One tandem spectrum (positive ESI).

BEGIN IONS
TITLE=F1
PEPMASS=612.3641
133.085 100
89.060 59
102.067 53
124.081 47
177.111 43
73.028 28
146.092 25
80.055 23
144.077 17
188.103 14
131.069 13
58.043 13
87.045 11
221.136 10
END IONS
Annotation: Small ions: 89.060 C4H9O2+, 73.028 C3H5O2+. Commonly read as 89.060 (polyethylene glycol unit), though other structures fit. Eluted at 301 s.

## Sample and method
Organism: Homo sapiens
Instrument: impact
Study design: Metabolomics of intestinal biopsies from people with inflammatory bowel disease (IBD), sampled at several time points. Runs include blanks, solvent tests, standard mixes and a pooled QC alongside the biopsy samples.
Sample: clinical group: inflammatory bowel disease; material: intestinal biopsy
Tags: IBD, Biopsy, GNPS, metabolomics
